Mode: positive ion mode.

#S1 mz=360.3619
91.0546: 999 "C7H7+"
360.3629: 796 "C25H46N+ (precursor)"
116.0529: 506
58.0658: 300 "C3H8N+"
88.0219: 219
268.2994: 191 "C18H38N+ loss of C7H8"
57.0706: 126 "C4H9+"
81.0703: 125 "C6H9+"
171.0138: 121
129.0181: 80
69.0704: 76 "C5H9+"
59.9909: 69
95.0861: 60 "C7H11+"
109.1014: 47 "C8H13+"
119.0852: 42 "C9H11+"
74.0970: 40
162.2011: 39
55.0548: 39
267.1429: 39
121.1020: 38
51.0037: 31
149.1309: 30
Call: Likely Cetalkonium, CCCCCCCCCCCCCCCC[N+](C)(C)Cc1ccccc1 or a close isomer (C25H46N, [M]+). Class: Benzene and substituted derivatives. Estimated probability 0.86. Retention 3.1 min.
Ranked candidates for C25H46N [M]+: Cetalkonium, CCCCCCCCCCCCCCCC[N+](C)(C)Cc1ccccc1, p=86%; none of these, p=14%

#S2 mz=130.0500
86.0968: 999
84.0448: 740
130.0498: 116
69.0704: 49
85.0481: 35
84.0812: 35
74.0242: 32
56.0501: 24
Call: The ion is C5H8NO3+. Much of the strong signal is not assigned to this ion. Retention 3.3 min.

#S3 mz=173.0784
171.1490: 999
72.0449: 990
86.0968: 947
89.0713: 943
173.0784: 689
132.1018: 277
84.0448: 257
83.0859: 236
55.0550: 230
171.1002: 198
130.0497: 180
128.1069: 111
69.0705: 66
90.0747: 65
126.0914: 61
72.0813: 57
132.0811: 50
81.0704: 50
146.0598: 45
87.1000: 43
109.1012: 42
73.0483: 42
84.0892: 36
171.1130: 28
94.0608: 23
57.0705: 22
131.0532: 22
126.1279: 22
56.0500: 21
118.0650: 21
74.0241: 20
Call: Low-mass fragments fit 130.0497 C5H8NO3+. Formula: undetermined. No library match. Retention 3.3 min.

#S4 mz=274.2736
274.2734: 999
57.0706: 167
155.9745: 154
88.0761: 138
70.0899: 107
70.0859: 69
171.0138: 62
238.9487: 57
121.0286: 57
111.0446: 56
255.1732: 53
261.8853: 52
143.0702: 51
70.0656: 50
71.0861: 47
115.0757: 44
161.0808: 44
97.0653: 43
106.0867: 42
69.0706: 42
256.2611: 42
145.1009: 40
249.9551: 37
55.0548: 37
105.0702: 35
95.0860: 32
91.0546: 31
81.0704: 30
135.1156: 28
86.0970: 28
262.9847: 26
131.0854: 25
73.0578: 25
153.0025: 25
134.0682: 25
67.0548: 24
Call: The ion is C16H36NO2+. Retention 3.1 min.

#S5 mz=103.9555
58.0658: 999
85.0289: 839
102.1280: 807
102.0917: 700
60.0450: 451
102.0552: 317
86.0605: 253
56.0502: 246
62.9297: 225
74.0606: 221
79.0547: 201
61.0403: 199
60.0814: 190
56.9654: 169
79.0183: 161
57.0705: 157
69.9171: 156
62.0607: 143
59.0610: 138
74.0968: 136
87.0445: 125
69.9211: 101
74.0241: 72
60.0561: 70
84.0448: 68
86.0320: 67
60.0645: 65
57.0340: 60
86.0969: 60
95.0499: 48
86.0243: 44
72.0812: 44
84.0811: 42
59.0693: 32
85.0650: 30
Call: Formula: undetermined. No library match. Retention 3.2 min.

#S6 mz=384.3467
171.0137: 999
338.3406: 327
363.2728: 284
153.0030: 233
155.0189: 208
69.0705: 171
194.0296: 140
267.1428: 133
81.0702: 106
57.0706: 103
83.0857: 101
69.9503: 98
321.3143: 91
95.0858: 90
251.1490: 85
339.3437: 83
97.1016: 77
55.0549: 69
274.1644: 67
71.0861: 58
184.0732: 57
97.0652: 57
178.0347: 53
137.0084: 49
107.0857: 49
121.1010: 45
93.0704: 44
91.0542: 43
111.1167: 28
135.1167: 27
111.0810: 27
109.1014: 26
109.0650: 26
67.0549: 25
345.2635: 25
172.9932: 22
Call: Ion C23H46NO3+, likely [M+H]+ of C23H45NO3; structure open. Much of the strong signal is not assigned to this ion. Retention 3.4 min.

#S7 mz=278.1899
149.0231: 999
278.1898: 848 "C20H24N+ (precursor)"
91.0545: 454 "C7H7+ loss of C13H17N"
117.0700: 285 "C9H9+ loss of C11H15N"
105.0697: 280 "C8H9+ loss of C12H15N"
233.1321: 261 "C18H17+ loss of C2H7N"
57.0705: 214 "C4H9+"
191.0856: 180 "C15H11+ loss of C5H13N"
59.0497: 144
95.0858: 128 "C7H11+ loss of C13H13N"
219.0564: 120
204.0434: 101
81.0703: 92 "C6H9+ loss of C14H15N"
124.0871: 87
205.1006: 84 "C16H13+ loss of C4H11N"
84.0813: 83 "C5H10N+ loss of C15H14"
155.0846: 69
218.1087: 44
178.0773: 42
109.1013: 41 "C8H13+ loss of C12H11N"
70.9899: 40
235.1677: 39
71.0861: 38
92.0497: 37
87.0444: 37
67.0548: 37
108.0448: 36
204.0924: 34
93.0702: 33
203.0852: 32
55.0548: 30
129.0698: 30
201.0467: 30
179.0849: 29
190.0481: 29
58.0659: 29
Call: The ion is C20H24N+. Class: Dibenzocycloheptenes. Estimated probability 1.00. Retention 3.4 min.

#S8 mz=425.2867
425.2864: 999 "C22H42NaO6+ (precursor)"
57.0706: 57 "C4H9+"
71.0859: 29 "C5H11+"
73.0287: 29 "C3H5O2+"
66.0350: 29
161.9437: 27
Call: Best ion formula, uncertain: C22H42NaO6+. Another ion of the same compound would help confirm this. Estimated probability 0.79. Retention 3.4 min.

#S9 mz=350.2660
350.2659: 999 "C19H37NNaO3+ (precursor)"
304.2603: 508 "C18H35NNaO+ loss of CH2O2"
69.9572: 163
305.2633: 91
57.0705: 87 "C4H9+"
95.0860: 66 "C7H11+"
179.1426: 44 "C12H19O+ loss of C7H18NNaO2"
81.0702: 31 "C6H9+"
89.0596: 27
69.0702: 26 "C5H9+"
133.0855: 24
229.8165: 24
181.8126: 21
316.0529: 21
155.1100: 20
147.1809: 19
99.0444: 18
83.0860: 18
Call: Best ion formula, uncertain: C19H37NNaO3+. Another ion of the same compound would help confirm this. Estimated probability 0.61. Retention 3.1 min.

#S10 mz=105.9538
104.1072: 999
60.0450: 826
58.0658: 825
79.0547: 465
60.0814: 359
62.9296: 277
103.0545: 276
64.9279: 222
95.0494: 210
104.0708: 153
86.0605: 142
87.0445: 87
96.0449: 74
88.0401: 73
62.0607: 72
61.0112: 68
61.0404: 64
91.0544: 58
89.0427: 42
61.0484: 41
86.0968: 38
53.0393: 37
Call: Formula: undetermined. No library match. Retention 3.2 min.

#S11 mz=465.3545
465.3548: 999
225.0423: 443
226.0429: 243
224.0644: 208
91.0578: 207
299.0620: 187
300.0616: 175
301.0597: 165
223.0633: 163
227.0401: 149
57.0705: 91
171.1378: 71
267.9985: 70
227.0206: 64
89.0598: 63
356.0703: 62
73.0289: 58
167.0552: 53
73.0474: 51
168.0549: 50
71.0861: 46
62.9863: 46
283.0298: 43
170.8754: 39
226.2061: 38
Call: Low-mass fragments fit 89.0598 C4H9O2+, 73.0289 C3H5O2+, 71.0861 C5H11+, 57.0705 C4H9+. Formula: undetermined. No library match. Retention 3.3 min.

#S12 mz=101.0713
59.0610: 999 "C2H7N2+ loss of C2H2O"
85.0288: 176
60.0450: 138 "C2H6NO+ loss of C2H3N"
83.0132: 135
56.0502: 117 "C3H6N+ loss of CH3NO"
55.0549: 102
83.0859: 70
72.0813: 65
58.0658: 53 "C3H8N+ loss of HNCO"
57.0705: 51
101.0712: 48 "C4H9N2O+ (precursor)"
55.0185: 47 "C3H3O+ loss of CH6N2"
82.0656: 42
74.0606: 40 "C3H8NO+ loss of HCN"
84.0448: 38
74.0970: 34
56.9655: 30
60.0643: 30
82.0292: 28
72.0450: 20
Call: Ion C4H9N2O+, likely [M+H]+ of C4H8N2O; structure open. Class: Carboxylic acids and derivatives. Estimated probability 0.87. Retention 3.2 min.
Ranked candidates for C4H8N2O [M+H]+: CC(=O)N(C)C=N (in silico), p=20%; none of these, p=80%

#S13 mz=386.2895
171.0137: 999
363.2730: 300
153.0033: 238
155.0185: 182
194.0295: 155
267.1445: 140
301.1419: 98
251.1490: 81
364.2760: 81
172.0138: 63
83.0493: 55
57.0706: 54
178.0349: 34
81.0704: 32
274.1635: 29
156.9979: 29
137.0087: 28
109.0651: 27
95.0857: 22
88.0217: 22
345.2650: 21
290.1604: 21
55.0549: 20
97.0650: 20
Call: Best ion formula, uncertain: C21H40NO5+. Another ion of the same compound would help confirm this. Much of the strong signal is not assigned to this ion. Retention 3.2 min.

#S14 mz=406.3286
406.3281: 999 "C23H45NNaO3+ (precursor)"
360.3228: 440 "C22H43NNaO+ loss of CH2O2"
361.3262: 101
184.0730: 56
95.0857: 19 "C7H11+"
360.2777: 18
69.0704: 16
149.0231: 16
264.2683: 13
57.0705: 13
86.0968: 13
89.0600: 12
195.1214: 11
67.0548: 10
71.0860: 10
83.0856: 10
119.1473: 9
Call: Ion C23H45NNaO3+, likely [M+Na]+ of C23H45NO3; structure open. Another ion of the same compound would help confirm this. Estimated probability 0.71. Retention 3.4 min.

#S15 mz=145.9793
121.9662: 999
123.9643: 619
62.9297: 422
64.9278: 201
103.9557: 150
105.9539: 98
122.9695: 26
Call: Likely inorganic or metal-containing ion. Estimated probability 0.80. Retention 3.3 min.

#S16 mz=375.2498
375.2495: 999 "C21H36NaO4+ (precursor)"
57.0706: 108 "C4H9+"
135.1165: 96 "C10H15+"
81.0701: 48 "C6H9+"
109.1011: 46 "C8H13+"
107.0858: 33 "C8H11+"
69.0702: 30 "C5H9+"
121.1011: 27 "C9H13+"
95.0857: 27 "C7H11+"
83.0857: 26 "C6H11+"
171.0144: 24
354.1383: 24
151.0966: 21 "C6H15O4+"
234.2495: 19
67.0550: 19 "C5H7+"
117.0486: 18
69.9599: 18
Call: Ion C21H36NaO4+, likely [M+Na]+ of C21H36O4; structure open. A better scan would help confirm this. Estimated probability 0.90. Retention 3.1 min.

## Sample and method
Acquired on: Q Exactive Plus
This injection: method: C8 column, positive mode, Q Exactive Plus; run type: pooled QC
Dataset: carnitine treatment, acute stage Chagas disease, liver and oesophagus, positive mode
